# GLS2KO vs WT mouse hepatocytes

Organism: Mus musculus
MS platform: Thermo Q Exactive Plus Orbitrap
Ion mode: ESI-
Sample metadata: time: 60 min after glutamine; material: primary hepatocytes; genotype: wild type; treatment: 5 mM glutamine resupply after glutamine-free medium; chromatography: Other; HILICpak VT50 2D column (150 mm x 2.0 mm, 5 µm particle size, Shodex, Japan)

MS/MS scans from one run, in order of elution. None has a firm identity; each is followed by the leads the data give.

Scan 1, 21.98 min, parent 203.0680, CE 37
56.077 11
74.025 20 C2H4NO2-
128.035 100 C5H6NO3- (loss of C2H5NO2)
141.067 49 C6H9N2O2- (loss of CH2O3)
185.043 12
185.058 83 C7H9N2O4- (loss of H2O)
ID: Likely formula C7H12N2O5 ([M-H]-, ion C7H11N2O5-). Likely class: Carboxylic acids and derivatives. A better scan would help confirm this. (p = 0.85).
Structure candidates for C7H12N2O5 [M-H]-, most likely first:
Glutamylglycine, NC(CCC(=O)NCC(=O)O)C(=O)O, p=20%
NC(CCC(=O)O)C(=O)NCC(=O)O, p=3%
none of these, p=77%

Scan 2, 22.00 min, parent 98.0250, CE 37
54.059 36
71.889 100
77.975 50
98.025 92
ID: Ion formula C4H4NO2-; adduct and structure open. Much of the strong signal is not assigned to this ion.

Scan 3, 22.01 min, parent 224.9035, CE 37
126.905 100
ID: Reads as inorganic or metal-containing ion. (p = 0.65)

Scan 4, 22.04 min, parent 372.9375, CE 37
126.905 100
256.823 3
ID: Reads as inorganic or metal-containing ion. (p = 0.65)

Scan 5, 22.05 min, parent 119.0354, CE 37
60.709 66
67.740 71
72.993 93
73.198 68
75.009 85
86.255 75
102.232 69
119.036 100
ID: Ion formula C4H7O4-; adduct and structure open. Much of the strong signal is not assigned to this ion.

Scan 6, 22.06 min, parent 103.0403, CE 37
54.007 5
59.014 100 C2H3O2- (loss of C2H4O)
103.041 12 precursor
ID: Ion formula C4H7O3-; adduct and structure open. A better scan would help confirm this. (p = 0.98)

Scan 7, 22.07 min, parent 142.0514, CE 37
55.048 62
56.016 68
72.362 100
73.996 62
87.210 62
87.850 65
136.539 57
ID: Likely formula C6H9NO3 ([M-H]-, ion C6H8NO3-). Much of the strong signal is not assigned to this ion.

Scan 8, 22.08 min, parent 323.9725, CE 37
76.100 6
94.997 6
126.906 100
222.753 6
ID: Reads as inorganic or metal-containing ion. (p = 0.65)

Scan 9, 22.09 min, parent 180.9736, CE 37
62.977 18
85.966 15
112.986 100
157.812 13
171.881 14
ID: Reads as inorganic or metal-containing ion. (p = 0.65)

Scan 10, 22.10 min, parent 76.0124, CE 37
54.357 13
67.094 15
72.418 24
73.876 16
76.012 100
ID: Ion formula C2H3O3-; adduct and structure open. The selected precursor is its M+1 isotope peak.

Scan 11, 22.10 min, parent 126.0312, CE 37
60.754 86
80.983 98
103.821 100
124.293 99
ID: Ion formula C4H4N3O2-; adduct and structure open. A better scan would help confirm this. Much of the strong signal is not assigned to this ion. The spectrum may be mixed.

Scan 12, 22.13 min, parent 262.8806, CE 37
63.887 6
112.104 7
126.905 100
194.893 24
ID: Reads as inorganic or metal-containing ion. A better scan would help confirm this. (p = 0.78)

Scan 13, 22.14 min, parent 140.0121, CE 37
51.727 4
72.605 7
78.959 100 O3P- (loss of C2H7NO)
93.367 5
ID: Likely formula C2H8NO4P ([M-H]-, ion C2H7NO4P-). Likely class: Organic phosphoric acids and derivatives. A better scan would help confirm this. (p = 0.91).
Structure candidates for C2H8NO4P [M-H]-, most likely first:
Ethanolamine phosphate, NCCOP(=O)(O)O, p=37%
[methoxy(methyl)amino]phosphonic acid, CON(C)P(=O)(O)O, p=5%
2-(hydroxyamino)ethylphosphonic acid, O=P(O)(O)CCNO, p=3%
1-aminoethyl dihydrogen phosphate, CC(N)OP(=O)(O)O, p=3%
none of these, p=52%

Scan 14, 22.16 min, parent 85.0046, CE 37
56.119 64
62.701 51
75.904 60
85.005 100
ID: Ion formula C2HN2O2-; adduct and structure open. A better scan would help confirm this. Much of the strong signal is not assigned to this ion.

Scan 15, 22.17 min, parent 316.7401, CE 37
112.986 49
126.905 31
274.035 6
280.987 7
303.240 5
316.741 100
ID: Reads as inorganic or metal-containing ion. (p = 0.65) The spectrum may be mixed.

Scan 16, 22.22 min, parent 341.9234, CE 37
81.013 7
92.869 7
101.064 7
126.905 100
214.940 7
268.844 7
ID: Reads as inorganic or metal-containing ion. (p = 0.65)

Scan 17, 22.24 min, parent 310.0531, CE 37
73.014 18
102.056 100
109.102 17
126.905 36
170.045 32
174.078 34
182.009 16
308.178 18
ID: Not annotated.

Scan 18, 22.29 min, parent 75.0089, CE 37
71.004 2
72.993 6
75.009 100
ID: Ion formula C2H3O3-; adduct and structure open. A better scan would help confirm this.

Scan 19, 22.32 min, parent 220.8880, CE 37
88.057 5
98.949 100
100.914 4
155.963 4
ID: Reads as inorganic or metal-containing ion. (p = 0.65)
